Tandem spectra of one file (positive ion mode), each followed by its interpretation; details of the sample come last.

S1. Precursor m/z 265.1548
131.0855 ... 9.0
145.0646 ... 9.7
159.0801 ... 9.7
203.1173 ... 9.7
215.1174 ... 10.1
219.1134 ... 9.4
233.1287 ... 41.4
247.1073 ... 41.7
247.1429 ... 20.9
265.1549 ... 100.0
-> Ion formula C14H21N2O3+; adduct and structure open. A better scan would help confirm this. Confidence 0.92. RT 2.2 min.
Peak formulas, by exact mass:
- m/z 131.0855 C10H11+
- m/z 145.0646 C10H9O+
- m/z 159.0801 C11H11O+
- m/z 219.1134 C12H15N2O2+
- m/z 233.1287 C13H17N2O2+
- m/z 265.1549 precursor

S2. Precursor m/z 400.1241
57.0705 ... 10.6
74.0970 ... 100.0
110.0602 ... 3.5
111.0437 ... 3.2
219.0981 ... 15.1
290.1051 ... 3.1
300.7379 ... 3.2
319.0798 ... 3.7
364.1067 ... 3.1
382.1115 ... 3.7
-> Small ions: 74.0970 C4H12N+, 57.0705 C4H9+. RT 2.2 min.

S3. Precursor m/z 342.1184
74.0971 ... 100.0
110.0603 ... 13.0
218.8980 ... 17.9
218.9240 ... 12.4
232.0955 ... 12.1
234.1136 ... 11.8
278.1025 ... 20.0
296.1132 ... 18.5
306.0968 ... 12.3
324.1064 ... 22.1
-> C15H20NO8+; most likely C15H19NO8 as [M+H]+. No structure assigned. Confidence 0.71. RT 2.2 min.
Peak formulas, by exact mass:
- m/z 74.0971 C4H12N+
- m/z 110.0603 C6H8NO+
- m/z 234.1136 C13H16NO3+
- m/z 278.1025 C14H16NO5+
- m/z 296.1132 C14H18NO6+

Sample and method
Source given for the study: environmental samples
Acquired on: Q Exactive
Material: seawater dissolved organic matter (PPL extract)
Setting: CTD cast seawater
Method: LC-MS/MS positive mode, Q Exactive
Data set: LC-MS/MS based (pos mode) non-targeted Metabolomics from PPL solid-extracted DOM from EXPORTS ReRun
